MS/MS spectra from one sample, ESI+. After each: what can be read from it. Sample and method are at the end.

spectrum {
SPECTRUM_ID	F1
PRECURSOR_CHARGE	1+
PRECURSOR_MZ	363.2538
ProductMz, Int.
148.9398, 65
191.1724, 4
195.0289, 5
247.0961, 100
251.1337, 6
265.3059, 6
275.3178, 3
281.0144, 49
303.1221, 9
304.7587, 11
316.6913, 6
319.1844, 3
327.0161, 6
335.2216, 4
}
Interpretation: Ion formula probably C22H35O4+. A better scan would help confirm this. Much of the strong signal is not assigned to this ion. Retention time: 62 s.

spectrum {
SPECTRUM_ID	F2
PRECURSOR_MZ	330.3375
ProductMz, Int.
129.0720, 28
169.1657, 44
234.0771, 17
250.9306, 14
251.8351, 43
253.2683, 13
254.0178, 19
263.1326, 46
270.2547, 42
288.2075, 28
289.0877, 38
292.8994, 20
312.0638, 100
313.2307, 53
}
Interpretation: Ion formula probably C20H44NO2+. Much of the strong signal is not assigned to this ion. Retention time: 57 s.

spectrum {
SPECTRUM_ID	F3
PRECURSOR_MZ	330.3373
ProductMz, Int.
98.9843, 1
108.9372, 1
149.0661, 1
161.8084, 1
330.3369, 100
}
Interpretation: Ion formula probably C20H44NO2+. Retention time: 48 s.

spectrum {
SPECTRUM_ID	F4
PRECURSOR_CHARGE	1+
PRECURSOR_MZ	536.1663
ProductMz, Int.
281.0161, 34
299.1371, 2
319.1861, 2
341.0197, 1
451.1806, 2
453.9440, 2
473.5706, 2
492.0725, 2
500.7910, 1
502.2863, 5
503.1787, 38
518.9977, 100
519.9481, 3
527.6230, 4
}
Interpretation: Likely siloxane background ion. A better scan would help confirm this. Estimated probability 0.93. Retention time: 31 s.

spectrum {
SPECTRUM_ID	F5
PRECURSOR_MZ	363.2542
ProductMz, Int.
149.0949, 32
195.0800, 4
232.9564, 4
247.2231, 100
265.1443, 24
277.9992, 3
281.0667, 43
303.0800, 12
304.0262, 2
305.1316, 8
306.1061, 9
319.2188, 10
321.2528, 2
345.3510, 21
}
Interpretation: Ion formula probably C22H35O4+. A better scan would help confirm this. Much of the strong signal is not assigned to this ion. Retention time: 72 s.

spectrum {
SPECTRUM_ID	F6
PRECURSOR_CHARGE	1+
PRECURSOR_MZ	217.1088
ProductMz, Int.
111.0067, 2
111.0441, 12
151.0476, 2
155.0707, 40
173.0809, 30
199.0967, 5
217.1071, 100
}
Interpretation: Fragments with one fitting formula: 155.0707 C8H11O3+, 111.0441 C6H7O2+. Retention time: 81 s.

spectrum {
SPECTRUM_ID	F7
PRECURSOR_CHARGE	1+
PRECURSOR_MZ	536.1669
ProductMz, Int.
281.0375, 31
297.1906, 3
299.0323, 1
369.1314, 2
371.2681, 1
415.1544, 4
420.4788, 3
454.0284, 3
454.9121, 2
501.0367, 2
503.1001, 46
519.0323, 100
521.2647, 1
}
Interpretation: Likely siloxane background ion. A better scan would help confirm this. Estimated probability 0.92. Retention time: 52 s.

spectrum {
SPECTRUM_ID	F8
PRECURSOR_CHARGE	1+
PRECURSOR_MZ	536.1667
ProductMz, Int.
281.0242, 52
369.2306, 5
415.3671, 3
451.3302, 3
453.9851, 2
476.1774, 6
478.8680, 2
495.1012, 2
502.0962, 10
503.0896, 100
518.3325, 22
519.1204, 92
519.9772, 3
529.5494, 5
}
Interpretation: Likely siloxane background ion. A better scan would help confirm this. Estimated probability 0.93. Retention time: 63 s.

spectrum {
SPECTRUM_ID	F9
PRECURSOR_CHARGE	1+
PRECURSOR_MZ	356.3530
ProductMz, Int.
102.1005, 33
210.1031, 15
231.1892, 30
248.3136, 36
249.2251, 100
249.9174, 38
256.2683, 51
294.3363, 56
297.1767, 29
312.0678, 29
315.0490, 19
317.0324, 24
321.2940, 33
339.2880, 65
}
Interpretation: Ion formula probably C22H46NO2+. Much of the strong signal is not assigned to this ion. Retention time: 34 s.

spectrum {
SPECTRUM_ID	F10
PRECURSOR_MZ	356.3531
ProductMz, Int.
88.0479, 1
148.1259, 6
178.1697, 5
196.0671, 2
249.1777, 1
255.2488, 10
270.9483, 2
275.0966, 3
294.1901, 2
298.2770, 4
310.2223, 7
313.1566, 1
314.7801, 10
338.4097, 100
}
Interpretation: Ion formula probably C22H46NO2+. Much of the strong signal is not assigned to this ion. Retention time: 23 s.

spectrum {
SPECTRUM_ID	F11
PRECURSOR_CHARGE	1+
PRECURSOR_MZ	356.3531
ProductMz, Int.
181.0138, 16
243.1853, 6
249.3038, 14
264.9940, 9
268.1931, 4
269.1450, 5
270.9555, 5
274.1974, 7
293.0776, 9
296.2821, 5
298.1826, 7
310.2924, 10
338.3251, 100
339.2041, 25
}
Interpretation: Ion formula probably C22H46NO2+. Much of the strong signal is not assigned to this ion. Retention time: 55 s.

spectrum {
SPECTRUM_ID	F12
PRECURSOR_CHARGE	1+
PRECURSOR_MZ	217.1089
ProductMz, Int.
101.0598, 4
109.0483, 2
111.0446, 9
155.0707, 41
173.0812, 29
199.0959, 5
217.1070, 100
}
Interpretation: Fragments with one fitting formula: 173.0812 C8H13O4+, 155.0707 C8H11O3+, 111.0446 C6H7O2+, 101.0598 C5H9O2+. Retention time: 60 s.

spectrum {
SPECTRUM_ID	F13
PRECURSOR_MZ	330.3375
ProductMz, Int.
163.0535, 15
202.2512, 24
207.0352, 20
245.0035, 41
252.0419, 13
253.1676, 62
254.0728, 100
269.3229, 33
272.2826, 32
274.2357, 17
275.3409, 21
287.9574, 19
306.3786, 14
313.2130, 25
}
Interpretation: Composition C20H44NO2+; not identified further. A better scan would help confirm this. Much of the strong signal is not assigned to this ion. Retention time: 79 s.

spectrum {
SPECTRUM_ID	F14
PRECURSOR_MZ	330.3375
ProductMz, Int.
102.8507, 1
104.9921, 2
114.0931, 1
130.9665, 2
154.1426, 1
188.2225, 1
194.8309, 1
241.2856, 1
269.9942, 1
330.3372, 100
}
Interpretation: Ion formula probably C20H44NO2+. A better scan would help confirm this. Retention time: 79 s.

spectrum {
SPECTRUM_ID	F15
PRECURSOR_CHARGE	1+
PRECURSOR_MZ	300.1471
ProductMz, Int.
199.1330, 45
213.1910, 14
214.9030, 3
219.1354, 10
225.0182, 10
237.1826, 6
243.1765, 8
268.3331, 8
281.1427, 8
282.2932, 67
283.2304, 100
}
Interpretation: Ion formula probably C14H23ClN3O2+. A better scan would help confirm this. Much of the strong signal is not assigned to this ion. Retention time: 44 s.

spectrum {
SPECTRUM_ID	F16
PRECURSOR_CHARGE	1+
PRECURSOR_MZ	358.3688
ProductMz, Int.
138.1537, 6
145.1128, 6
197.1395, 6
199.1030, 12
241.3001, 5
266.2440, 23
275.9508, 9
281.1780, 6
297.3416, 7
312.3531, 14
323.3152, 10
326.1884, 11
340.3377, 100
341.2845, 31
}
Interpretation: Ion formula probably C22H48NO2+. Much of the strong signal is not assigned to this ion. Retention time: 30 s.

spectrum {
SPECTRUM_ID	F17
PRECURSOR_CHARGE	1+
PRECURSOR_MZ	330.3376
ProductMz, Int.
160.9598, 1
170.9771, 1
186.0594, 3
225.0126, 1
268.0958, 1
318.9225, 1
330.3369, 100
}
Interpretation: Composition C20H44NO2+; not identified further. A better scan would help confirm this. Retention time: 36 s.

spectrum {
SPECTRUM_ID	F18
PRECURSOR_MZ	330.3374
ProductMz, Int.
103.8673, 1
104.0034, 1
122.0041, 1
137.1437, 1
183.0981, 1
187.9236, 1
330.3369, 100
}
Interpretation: Ion formula probably C20H44NO2+. Retention time: 25 s.

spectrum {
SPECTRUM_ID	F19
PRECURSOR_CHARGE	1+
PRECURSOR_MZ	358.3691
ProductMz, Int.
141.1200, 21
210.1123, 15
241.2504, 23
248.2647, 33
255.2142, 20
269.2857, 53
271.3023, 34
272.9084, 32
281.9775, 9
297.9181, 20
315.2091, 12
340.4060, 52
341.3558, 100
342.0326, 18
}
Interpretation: Ion formula probably C22H48NO2+. A better scan would help confirm this. Much of the strong signal is not assigned to this ion. Retention time: 72 s.

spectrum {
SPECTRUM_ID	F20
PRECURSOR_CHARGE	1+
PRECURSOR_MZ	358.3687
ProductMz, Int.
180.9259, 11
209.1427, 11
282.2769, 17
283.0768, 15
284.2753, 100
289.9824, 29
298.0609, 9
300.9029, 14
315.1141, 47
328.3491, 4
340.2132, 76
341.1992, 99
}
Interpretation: Ion formula probably C22H48NO2+. Much of the strong signal is not assigned to this ion. Retention time: 50 s.

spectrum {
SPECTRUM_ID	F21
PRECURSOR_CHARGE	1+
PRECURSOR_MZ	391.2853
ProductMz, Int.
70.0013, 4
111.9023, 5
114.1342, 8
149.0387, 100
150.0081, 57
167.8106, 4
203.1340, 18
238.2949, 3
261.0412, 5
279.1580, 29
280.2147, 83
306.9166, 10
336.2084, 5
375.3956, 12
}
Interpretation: Ion formula probably C24H39O4+. A better scan would help confirm this. Much of the strong signal is not assigned to this ion. Retention time: 63 s.

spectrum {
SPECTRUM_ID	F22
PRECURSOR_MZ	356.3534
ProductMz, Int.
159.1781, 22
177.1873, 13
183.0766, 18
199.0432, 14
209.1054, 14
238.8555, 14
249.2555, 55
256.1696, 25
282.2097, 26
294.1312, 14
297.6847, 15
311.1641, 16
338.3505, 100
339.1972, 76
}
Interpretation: Ion formula probably C22H46NO2+. A better scan would help confirm this. Much of the strong signal is not assigned to this ion. Retention time: 66 s.

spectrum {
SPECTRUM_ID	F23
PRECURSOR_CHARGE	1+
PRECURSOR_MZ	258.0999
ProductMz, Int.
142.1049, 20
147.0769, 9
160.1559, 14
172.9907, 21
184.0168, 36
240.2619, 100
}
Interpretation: No annotation. Retention time: 46 s.

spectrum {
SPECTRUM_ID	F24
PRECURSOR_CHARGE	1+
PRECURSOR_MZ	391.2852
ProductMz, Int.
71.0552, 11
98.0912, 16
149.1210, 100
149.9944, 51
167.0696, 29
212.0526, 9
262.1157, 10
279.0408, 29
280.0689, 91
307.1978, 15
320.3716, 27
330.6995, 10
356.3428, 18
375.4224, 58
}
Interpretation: Ion formula probably C24H39O4+. A better scan would help confirm this. Much of the strong signal is not assigned to this ion. Retention time: 42 s.

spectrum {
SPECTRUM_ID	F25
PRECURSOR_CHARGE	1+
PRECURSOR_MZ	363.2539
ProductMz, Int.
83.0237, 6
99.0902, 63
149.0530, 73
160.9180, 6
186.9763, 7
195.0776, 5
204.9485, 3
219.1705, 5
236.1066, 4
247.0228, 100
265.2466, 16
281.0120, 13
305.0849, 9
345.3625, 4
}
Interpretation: Ion formula probably C22H35O4+. A better scan would help confirm this. Much of the strong signal is not assigned to this ion. Retention time: 29 s.

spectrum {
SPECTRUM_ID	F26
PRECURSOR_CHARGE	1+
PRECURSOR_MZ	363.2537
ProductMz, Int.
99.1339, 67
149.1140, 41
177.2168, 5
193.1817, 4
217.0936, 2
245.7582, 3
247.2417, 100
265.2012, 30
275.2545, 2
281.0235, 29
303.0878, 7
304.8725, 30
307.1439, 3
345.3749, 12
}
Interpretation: Ion formula probably C22H35O4+. Much of the strong signal is not assigned to this ion. Retention time: 51 s.

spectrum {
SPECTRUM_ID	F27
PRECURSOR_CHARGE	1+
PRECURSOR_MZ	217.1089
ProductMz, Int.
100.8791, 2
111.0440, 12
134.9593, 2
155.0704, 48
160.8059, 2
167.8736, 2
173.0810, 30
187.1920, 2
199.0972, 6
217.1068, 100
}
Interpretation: Precursor loses H2O to 199.0972. Fragments with one fitting formula: 173.0810 C8H13O4+, 155.0704 C8H11O3+, 111.0440 C6H7O2+. Retention time: 28 s.

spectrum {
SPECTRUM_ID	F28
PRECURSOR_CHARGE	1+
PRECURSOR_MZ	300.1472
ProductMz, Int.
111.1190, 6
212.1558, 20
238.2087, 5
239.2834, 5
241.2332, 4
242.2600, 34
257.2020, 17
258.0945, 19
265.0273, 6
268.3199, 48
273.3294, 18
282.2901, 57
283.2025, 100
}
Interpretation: Ion formula probably C14H23ClN3O2+. A better scan would help confirm this. Much of the strong signal is not assigned to this ion. Retention time: 23 s.

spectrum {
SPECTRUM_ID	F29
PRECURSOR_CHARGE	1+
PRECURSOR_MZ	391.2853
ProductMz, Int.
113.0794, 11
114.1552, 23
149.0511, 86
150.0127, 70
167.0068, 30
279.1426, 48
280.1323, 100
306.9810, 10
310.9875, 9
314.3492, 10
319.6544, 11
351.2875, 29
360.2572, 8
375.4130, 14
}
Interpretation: Ion formula probably C24H39O4+. A better scan would help confirm this. Much of the strong signal is not assigned to this ion. Retention time: 53 s.

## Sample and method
Organism or sample type: Homo sapiens
Instrument: LTQ Orbitrap Velos
Run details: time: 48 h; treatment: viral protein N plasmid; material: cells; strain: HEK293T
Study: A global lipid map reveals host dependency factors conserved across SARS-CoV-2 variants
